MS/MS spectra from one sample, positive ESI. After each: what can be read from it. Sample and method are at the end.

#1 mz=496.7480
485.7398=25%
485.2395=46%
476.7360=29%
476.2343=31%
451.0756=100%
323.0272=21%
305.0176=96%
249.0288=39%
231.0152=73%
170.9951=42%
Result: No annotation. tR 5.4 min.

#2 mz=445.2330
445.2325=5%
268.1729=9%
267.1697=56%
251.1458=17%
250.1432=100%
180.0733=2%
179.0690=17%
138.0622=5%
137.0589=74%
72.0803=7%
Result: [M+H]+ of C24H32N2O6; best candidate, uncertain: JBIR-94, COc1cc(CCC(=O)NCCCCNC(=O)CCc2ccc(O)c(OC)c2)ccc1O. Likely class: Phenols. Estimated probability 0.69. tR 3.7 min.
Structure candidates for C24H32N2O6 [M+H]+, most likely first: JBIR-94, COc1cc(CCC(=O)NCCCCNC(=O)CCc2ccc(O)c(OC)c2)ccc1O (0.69) | other (0.31)

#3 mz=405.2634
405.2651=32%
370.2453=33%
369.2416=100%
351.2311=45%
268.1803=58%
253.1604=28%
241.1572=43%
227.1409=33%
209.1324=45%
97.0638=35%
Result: Mass differences fit 2 H2O to 369.2416, 3 H2O to 351.2311. [M+H]+ of C24H36O5; a weak lead is 7alpha,12alpha-dihydroxy-3-oxochol-4-en-24-oate, CC(CCC(=O)O)C1CCC2C3C(O)CC4=CC(=O)CCC4(C)C3CC(O)C12C or something close to it. Likely class: Steroids and steroid derivatives. Estimated probability 0.51. tR 4.7 min.
Structure candidates for C24H36O5 [M+H]+, most likely first: 7alpha,12alpha-dihydroxy-3-oxochol-4-en-24-oate, CC(CCC(=O)O)C1CCC2C3C(O)CC4=CC(=O)CCC4(C)C3CC(O)C12C (0.36) | 3alpha,12alpha-Dihydroxy-6-oxo-5beta-chol-7-en-24-oic Acid, CC(CCC(=O)O)C1CCC2C3=CC(=O)C4CC(O)CCC4(C)C3CC(O)C21C (0.12) | other (0.52)

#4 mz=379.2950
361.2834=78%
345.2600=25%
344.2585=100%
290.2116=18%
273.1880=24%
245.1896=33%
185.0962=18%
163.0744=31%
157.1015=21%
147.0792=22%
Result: Mass differences fit H2O to 361.2834. Ion C22H39N2O3+, likely [M+H]+ of C22H38N2O3; structure open. Estimated probability 0.77. tR 4.8 min.

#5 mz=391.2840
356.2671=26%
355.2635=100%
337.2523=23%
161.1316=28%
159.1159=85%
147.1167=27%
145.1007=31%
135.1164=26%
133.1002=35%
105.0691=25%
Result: Mass differences fit 3 H2O to 337.2523. Ion C24H39O4+, likely [M+H]+ of C24H38O4; structure open. Likely class: Steroids and steroid derivatives. Estimated probability 0.81. tR 5.0 min.
Structure candidates, most likely first: CC(CCC(=O)O)C1CCC2C3CC(=O)C4CC(O)CCC4(C)C3CCC12C as [M+H]+ (0.16) | 3beta,7beta-Dihydroxychol-5-en-24-oic Acid, CC(CCC(=O)O)C1CCC2C3C(O)C=C4CC(O)CCC4(C)C3CCC12C as [M+H]+ (0.06) | Muricholic acid, CC(CCC(=O)O)C1CCC2C3C(O)C(O)C4CC(O)CCC4(C)C3CCC12C as [M+H-H2O]+ (0.04) | 12alpha-hydroxy-3-oxo-5beta-cholan-24-oate, CC(CCC(=O)O)C1CCC2C3CCC4CC(=O)CCC4(C)C3CC(O)C12C as [M+H]+ (0.04) | other (0.70)

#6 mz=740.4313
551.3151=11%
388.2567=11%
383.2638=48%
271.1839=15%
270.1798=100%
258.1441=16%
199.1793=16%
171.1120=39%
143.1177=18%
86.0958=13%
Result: Low-mass fragments fit 143.1177 C7H15N2O+, 86.0958 C5H12N+. tR 4.3 min.

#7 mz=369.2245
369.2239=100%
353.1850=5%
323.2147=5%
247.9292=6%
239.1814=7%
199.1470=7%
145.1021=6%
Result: The ion is C18H34NaO6+. Another ion of the same compound would help confirm this. tR 4.5 min.

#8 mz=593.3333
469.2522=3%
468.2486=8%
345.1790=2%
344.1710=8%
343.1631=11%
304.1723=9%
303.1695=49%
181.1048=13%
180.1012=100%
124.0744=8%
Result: [M+H]+ of C33H44N4O6; best candidate, uncertain: Urobilinogen, CCC1=C(C)C(Cc2[nH]c(Cc3[nH]c(CC4NC(=O)C(C)=C4CC)c(C)c3CCC(=O)O)c(CCC(=O)O)c2C)NC1=O. Likely class: Tetrapyrroles and derivatives. Estimated probability 0.65. tR 5.3 min.
Structure candidates for C33H44N4O6 [M+H]+, most likely first: Urobilinogen, CCC1=C(C)C(Cc2[nH]c(Cc3[nH]c(CC4NC(=O)C(C)=C4CC)c(C)c3CCC(=O)O)c(CCC(=O)O)c2C)NC1=O (0.65) | CCC1=C(C)C(Cc2[nH]c(Cc3[nH]c(CC4NC(=O)C(CC)=C4C)c(C)c3CCC(=O)O)c(CCC(=O)O)c2C)NC1=O (0.06) | other (0.29)

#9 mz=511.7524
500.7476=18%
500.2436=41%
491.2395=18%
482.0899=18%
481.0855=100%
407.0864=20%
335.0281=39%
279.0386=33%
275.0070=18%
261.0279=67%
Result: Unknown. tR 5.3 min.

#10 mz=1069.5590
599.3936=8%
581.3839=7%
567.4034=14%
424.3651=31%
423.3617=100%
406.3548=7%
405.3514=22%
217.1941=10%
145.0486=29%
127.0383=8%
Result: [M+H]+ of C54H84O21; probably Soyasaponin bg, CC1=C(O)C(=O)CC(OC2CC(C)(C)CC3C4=CCC5C6(C)CCC(OC7OC(C(=O)O)C(O)C(O)C7OC7OC(CO)C(O)C(O)C7OC7OC(C)C(O)C(O)C7O)C(C)(CO)C6CCC5(C)C4(C)CCC23C)O1 or a near isomer. Estimated probability 0.72. tR 5.6 min.
Structure candidates for C54H84O21 [M+H]+, most likely first: Soyasaponin bg, CC1=C(O)C(=O)CC(OC2CC(C)(C)CC3C4=CCC5C6(C)CCC(OC7OC(C(=O)O)C(O)C(O)C7OC7OC(CO)C(O)C(O)C7OC7OC(C)C(O)C(O)C7O)C(C)(CO)C6CCC5(C)C4(C)CCC23C)O1 (0.72) | other (0.28)

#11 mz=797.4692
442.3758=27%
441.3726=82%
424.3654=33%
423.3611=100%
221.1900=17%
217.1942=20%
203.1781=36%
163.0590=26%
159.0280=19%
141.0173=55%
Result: [M+H]+ of C42H68O14; a weak lead is Soyasaponin III, CC1(C)CC(O)C2(C)CCC3(C)C(=CCC4C5(C)CCC(OC6OC(C(=O)O)C(O)C(O)C6OC6OC(CO)C(O)C(O)C6O)C(C)(CO)C5CCC43C)C2C1 or something close to it. Estimated probability 0.52. tR 5.4 min.
Structure candidates for C42H68O14 [M+H]+, most likely first: Soyasaponin III, CC1(C)CC(O)C2(C)CCC3(C)C(=CCC4C5(C)CCC(OC6OC(C(=O)O)C(O)C(O)C6OC6OC(CO)C(O)C(O)C6O)C(C)(CO)C5CCC43C)C2C1 (0.28) | other (0.72)

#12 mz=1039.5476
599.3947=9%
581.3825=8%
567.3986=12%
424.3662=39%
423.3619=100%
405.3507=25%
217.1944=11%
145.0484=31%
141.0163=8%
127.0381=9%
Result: [M+H]+ of C53H82O20; probably 3-Rha(1-2)Ara(1-2)GluA-22-DDMP Soyasaponenol B (NMR), CC1=C(O)C(=O)CC(OC2CC(C)(C)CC3C4=CCC5C6(C)CCC(OC7OC(C(=O)O)C(O)C(O)C7OC7OCC(O)C(O)C7OC7OC(C)C(O)C(O)C7O)C(C)(CO)C6CCC5(C)C4(C)CCC23C)O1 or a near isomer. Likely class: Organooxygen compounds. Estimated probability 0.80. tR 5.7 min.
Structure candidates for C53H82O20 [M+H]+, most likely first: 3-Rha(1-2)Ara(1-2)GluA-22-DDMP Soyasaponenol B (NMR), CC1=C(O)C(=O)CC(OC2CC(C)(C)CC3C4=CCC5C6(C)CCC(OC7OC(C(=O)O)C(O)C(O)C7OC7OCC(O)C(O)C7OC7OC(C)C(O)C(O)C7O)C(C)(CO)C6CCC5(C)C4(C)CCC23C)O1 (0.80) | other (0.20)

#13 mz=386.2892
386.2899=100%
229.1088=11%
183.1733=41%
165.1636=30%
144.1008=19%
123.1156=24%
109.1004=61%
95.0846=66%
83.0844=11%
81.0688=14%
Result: Ion C21H40NO5+, likely [M+H]+ of C21H39NO5; structure open. Estimated probability 0.85. tR 5.3 min.

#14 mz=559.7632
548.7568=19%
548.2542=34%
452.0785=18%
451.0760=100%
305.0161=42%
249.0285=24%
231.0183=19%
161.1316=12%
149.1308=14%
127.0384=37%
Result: Low-mass fragments fit 161.1316 C12H17+, 149.1308 C11H17+, 127.0384 C6H7O3+. tR 5.7 min.

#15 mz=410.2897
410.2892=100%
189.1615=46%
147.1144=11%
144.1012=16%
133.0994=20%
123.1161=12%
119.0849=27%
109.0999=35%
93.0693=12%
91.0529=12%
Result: Ion C23H40NO5+, likely [M+H]+ of C23H39NO5; structure open. Estimated probability 0.79. tR 5.4 min.

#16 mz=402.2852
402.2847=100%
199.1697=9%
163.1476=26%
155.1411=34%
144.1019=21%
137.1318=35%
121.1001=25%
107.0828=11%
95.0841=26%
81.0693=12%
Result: Ion C21H40NO6+, likely [M+H]+ of C21H39NO6; structure open. Estimated probability 0.88. tR 4.5 min.

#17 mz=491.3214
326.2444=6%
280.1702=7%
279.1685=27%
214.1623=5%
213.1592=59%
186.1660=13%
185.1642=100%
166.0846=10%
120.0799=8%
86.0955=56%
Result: [M+H]+ of C26H42N4O5; a weak lead is CC(C)CC(N)C(=O)NC(CC(C)C)C(=O)NC(C(=O)NC(Cc1ccccc1)C(=O)O)C(C)C or something close to it. Likely class: Polypeptides. Estimated probability 0.53. tR 3.9 min.

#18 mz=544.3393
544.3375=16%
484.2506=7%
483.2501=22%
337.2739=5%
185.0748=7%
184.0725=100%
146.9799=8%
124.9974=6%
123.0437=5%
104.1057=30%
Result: Likely the lipid LPC 20:4 (C28H50NO7P, [M+H]+). Estimated probability 0.73. tR 6.3 min.

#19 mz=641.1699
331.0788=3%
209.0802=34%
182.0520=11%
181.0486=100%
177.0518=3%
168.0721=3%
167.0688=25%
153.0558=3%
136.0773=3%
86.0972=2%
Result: Best ion formula, uncertain: C28H33O17+. Estimated probability 0.67. tR 3.6 min.

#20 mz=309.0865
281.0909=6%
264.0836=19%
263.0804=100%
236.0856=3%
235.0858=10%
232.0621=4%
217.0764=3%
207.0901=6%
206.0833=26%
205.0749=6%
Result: Mass differences fit CH2O2 to 263.0804. [M+H]+ of C17H12N2O4, probably Flazin, O=C(O)c1cc2c([nH]c3ccccc32)c(-c2ccc(CO)o2)n1. Likely class: Harmala alkaloids. Estimated probability 0.81. tR 4.1 min.
Structure candidates for C17H12N2O4 [M+H]+, most likely first: Flazin, O=C(O)c1cc2c([nH]c3ccccc32)c(-c2ccc(CO)o2)n1 (0.81) | other (0.19)

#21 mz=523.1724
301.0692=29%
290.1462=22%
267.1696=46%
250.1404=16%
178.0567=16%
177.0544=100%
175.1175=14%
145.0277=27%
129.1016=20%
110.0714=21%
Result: Ion C24H31N2O9S+, likely [M+H]+ of C24H30N2O9S; structure open. Likely class: Cinnamic acids and derivatives. This scan alone may not settle the call. Estimated probability 0.84. tR 3.5 min.
Structure candidates for C24H30N2O9S [M+H]+, most likely first: COc1cc(CCC(=O)NCCCCNC(=O)C=Cc2ccc(OS(=O)(=O)O)c(OC)c2)ccc1O (in silico) (0.15) | other (0.85)

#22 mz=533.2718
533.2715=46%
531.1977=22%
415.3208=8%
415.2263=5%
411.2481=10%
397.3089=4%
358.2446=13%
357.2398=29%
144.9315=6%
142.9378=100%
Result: Mass differences fit C6H8O6 to 357.2398. Best ion formula, uncertain: C27H42NaO9+. Much of the strong signal is not assigned to this ion. tR 4.6 min.

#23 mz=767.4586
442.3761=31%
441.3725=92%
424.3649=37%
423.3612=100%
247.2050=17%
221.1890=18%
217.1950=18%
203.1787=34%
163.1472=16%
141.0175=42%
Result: [M+H]+ of C41H66O13; probably Soyasaponin IV, CC1(C)CC(O)C2(C)CCC3(C)C(=CCC4C5(C)CCC(OC6OC(C(=O)O)C(O)C(O)C6OC6OCC(O)C(O)C6O)C(C)(CO)C5CCC43C)C2C1 or a near isomer. Estimated probability 0.85. tR 5.5 min.
Structure candidates for C41H66O13 [M+H]+, most likely first: Soyasaponin IV, CC1(C)CC(O)C2(C)CCC3(C)C(=CCC4C5(C)CCC(OC6OC(C(=O)O)C(O)C(O)C6OC6OCC(O)C(O)C6O)C(C)(CO)C5CCC43C)C2C1 (0.31) | CC1(C)CC(O)C2(C)CCC3(C)C(=CCC4C5(C)CCC(OC6OC(C(=O)O)C(O)C(O)C6OC6OC(CO)C(O)C6O)C(C)(CO)C5CCC43C)C2C1 (0.05) | other (0.64)

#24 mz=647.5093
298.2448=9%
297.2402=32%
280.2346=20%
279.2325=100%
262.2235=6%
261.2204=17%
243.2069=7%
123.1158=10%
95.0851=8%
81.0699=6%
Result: Best ion formula, uncertain: C36H71O9+. tR 6.0 min.

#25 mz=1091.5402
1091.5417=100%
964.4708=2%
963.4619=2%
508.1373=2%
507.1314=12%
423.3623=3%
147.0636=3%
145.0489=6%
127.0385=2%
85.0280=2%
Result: Low-mass fragments fit 127.0385 C6H7O3+, 85.0280 C4H5O2+. tR 5.6 min.

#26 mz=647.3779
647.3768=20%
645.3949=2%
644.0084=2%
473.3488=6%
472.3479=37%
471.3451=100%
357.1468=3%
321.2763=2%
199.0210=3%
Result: Mass differences fit C6H8O6 to 471.3451. Ion C34H56NaO10+, likely [M+Na]+ of C34H56O10; structure open. Estimated probability 0.87. tR 6.3 min.

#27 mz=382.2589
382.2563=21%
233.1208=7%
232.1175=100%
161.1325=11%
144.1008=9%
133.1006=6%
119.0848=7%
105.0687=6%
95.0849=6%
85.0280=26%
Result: Ion C21H36NO5+, likely [M+H]+ of C21H35NO5; structure open. Likely class: Fatty Acyls. Estimated probability 0.76. tR 4.9 min.

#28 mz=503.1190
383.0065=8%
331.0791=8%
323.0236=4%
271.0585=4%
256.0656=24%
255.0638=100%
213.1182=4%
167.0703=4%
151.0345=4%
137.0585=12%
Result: [M+H]+ of C24H22O12; a weak lead is Malonyldaidzin, O=C(O)CC(=O)OCC1OC(Oc2ccc3c(=O)c(-c4ccc(O)cc4)coc3c2)C(O)C(O)C1O or something close to it. Estimated probability 0.61. tR 3.5 min.
Structure candidates for C24H22O12 [M+H]+, most likely first: O=C(O)CC(=O)OCC1OC(Oc2cc(O)c3c(=O)c(-c4ccccc4)coc3c2)C(O)C(O)C1O (0.22) | O=C(O)CC(=O)OC1C(Oc2ccc3c(=O)c(-c4ccc(O)cc4)coc3c2)OC(CO)C(O)C1O (0.11) | Malonyldaidzin, O=C(O)CC(=O)OCC1OC(Oc2ccc3c(=O)c(-c4ccc(O)cc4)coc3c2)C(O)C(O)C1O (0.08) | O=C(O)CC(=O)Oc1ccc(-c2coc3cc(OC4OC(CO)C(O)C(O)C4O)ccc3c2=O)cc1 (0.04) | O=C(CC(=O)OC1OC(CO)C(O)C(O)C1O)Oc1ccc2c(=O)c(-c3ccc(O)cc3)coc2c1 (0.03) | other (0.52)

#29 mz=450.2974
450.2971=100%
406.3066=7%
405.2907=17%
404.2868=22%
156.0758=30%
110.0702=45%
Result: Mass differences fit CO2 to 406.3066. Low-mass fragments fit 110.0702 C5H8N3+. tR 4.2 min.

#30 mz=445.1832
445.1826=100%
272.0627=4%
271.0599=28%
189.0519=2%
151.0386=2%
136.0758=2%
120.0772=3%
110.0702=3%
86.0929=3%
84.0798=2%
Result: The ion is C22H30NaO8+. Another ion of the same compound would help confirm this. tR 3.6 min.

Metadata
Sample origin: Mus musculus
Instrument: maXis
Sample: treatment: Salmonella infection; extract: 50% methanol; health: unhealthy (Salmonella infected); time: day 11; sex: female; material: feces; method: C18 reverse phase, positive ESI, Bruker maXis Impact
Title: SEED - Mouse Fecal Samples
MassIVE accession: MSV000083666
